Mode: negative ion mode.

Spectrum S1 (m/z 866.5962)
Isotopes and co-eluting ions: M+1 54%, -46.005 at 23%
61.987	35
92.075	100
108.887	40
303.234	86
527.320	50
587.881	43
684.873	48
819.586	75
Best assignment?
Composition C48H85NO10P-; not identified further. This scan alone may not settle the call. tR 756 s. Collision energy 24.

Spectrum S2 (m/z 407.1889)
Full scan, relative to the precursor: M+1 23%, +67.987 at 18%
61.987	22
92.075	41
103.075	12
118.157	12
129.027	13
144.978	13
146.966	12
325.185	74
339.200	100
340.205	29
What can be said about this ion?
Ion formula probably C20H32NaO5S-. Another ion of the same compound would help confirm this. tR 757 s. Collision energy 24.

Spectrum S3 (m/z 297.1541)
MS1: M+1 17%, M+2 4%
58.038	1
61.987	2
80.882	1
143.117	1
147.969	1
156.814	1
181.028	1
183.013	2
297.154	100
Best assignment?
Composition C16H25O3S-; not identified further. This scan alone may not settle the call. tR 758 s. Collision energy 24.

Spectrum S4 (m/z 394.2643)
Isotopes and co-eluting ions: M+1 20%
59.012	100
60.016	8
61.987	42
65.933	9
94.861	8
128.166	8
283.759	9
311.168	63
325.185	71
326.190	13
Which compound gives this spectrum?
Ranked ion formulas (unconfirmed): C19H40NO5S- (score 0.13, explains 40%). tR 753 s. Collision energy 24.

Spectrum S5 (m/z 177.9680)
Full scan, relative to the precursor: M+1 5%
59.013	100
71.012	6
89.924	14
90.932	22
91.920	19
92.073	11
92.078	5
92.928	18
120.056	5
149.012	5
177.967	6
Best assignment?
Reads as inorganic or metal-containing ion. tR 755 s. Collision energy 24.

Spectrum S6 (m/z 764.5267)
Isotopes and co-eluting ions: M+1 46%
61.987	37
61.990	10
69.891	10
91.897	13
92.072	23	C3H10NO2-
92.077	14
113.073	11
180.087	10	C6H14NO5-
255.233	15	C16H31O2-
281.249	28	C18H33O2-
303.234	100	C20H31O2-
304.239	20
386.004	13
439.954	13
627.521	27
717.581	13
762.121	13
What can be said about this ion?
Ion formula probably C43H75NO8P-. Likely class: Glycerophospholipids. tR 758 s. Collision energy 24.

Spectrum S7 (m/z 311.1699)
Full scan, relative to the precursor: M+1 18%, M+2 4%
92.074	1
183.012	2	C8H7O3S- (C9H20 lost)
311.170	100	C17H27O3S- (precursor)
Which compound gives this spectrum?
Likely formula C17H28O3S ([M-H]-, ion C17H27O3S-). Likely class: Benzene and substituted derivatives. This scan alone may not settle the call. tR 753 s. Collision energy 24.

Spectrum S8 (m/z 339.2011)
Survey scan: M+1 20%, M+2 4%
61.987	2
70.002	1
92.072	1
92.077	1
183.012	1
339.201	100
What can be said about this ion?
Ion formula probably C19H31O3S-. This scan alone may not settle the call. tR 756 s. Collision energy 24.

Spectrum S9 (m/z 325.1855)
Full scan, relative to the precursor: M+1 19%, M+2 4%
183.013	1	C8H7O3S- (C10H22 lost)
255.233	1
323.160	1
325.185	100	C18H29O3S- (precursor)
Annotation?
Likely formula C18H30O3S ([M-H]-, ion C18H29O3S-). This scan alone may not settle the call. tR 763 s. Collision energy 24.
Structure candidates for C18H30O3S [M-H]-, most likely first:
Dodecylbenzenesulfonic acid, CCCCCCCCCCCCc1ccc(S(=O)(=O)O)cc1 0.21
4-dodecan-3-ylbenzenesulfonic acid, CCCCCCCCCC(CC)c1ccc(S(=O)(=O)O)cc1 0.11
2-dodecylbenzenesulfonic acid, CCCCCCCCCCCCc1ccccc1S(=O)(=O)O 0.09
3-dodecylbenzenesulfonic acid, CCCCCCCCCCCCc1cccc(S(=O)(=O)O)c1 0.08
4-dodecan-2-ylbenzenesulfonic acid, CCCCCCCCCCC(C)c1ccc(S(=O)(=O)O)cc1 0.06
other 0.45

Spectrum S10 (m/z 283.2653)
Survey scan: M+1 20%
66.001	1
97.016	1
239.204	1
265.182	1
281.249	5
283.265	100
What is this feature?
Composition C18H35O2-; not identified further. May be an in-source fragment. tR 762 s. Collision energy 24.

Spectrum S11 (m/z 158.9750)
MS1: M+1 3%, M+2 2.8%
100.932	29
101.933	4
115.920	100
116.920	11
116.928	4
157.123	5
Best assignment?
Reads as inorganic or metal-containing ion. tR 762 s. Collision energy 24.

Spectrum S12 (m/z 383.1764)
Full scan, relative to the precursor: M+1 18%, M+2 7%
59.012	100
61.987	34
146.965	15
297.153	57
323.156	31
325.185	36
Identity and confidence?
Mass differences fit C2H4O2 to 323.156. Ranked ion formulas (unconfirmed): C17H27N4O4S- (score 0.24, explains 90%). tR 755 s. Collision energy 24.

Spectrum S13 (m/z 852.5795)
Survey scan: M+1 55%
61.987	100
92.076	70
114.872	27
281.250	87	C18H33O2-
303.234	100	C20H31O2-
358.874	27
385.448	31
463.103	28
503.905	28
602.552	33	C39H72NO3-
718.881	36
792.543	36
793.562	43
What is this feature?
Ion formula probably C47H83NO10P-. Likely class: Glycerophospholipids. tR 755 s. Collision energy 24.

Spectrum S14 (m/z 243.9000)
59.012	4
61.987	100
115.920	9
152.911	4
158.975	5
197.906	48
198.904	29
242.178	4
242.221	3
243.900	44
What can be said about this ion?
Reads as inorganic or metal-containing ion. tR 759 s. Collision energy 24.

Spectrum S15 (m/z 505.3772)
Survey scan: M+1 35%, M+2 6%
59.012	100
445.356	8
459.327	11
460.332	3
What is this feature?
Ranked ion formulas (unconfirmed): C33H49N2O2- (score 0.08, explains 84%); C28H49N4O4- (score 0.08, explains 84%). tR 755 s. Collision energy 24.

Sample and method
Sample origin: Homo sapiens
MS platform: Thermo Q Exactive Orbitrap
Material: cultured cells
Strain: mobilized peripheral blood CD34+ cells
Sample metadata: chromatography: Reversed phase; ACQUITY UPLC HSS T3 (150 x 2.1mm,1.8um); group: mPB-CD34+
Project: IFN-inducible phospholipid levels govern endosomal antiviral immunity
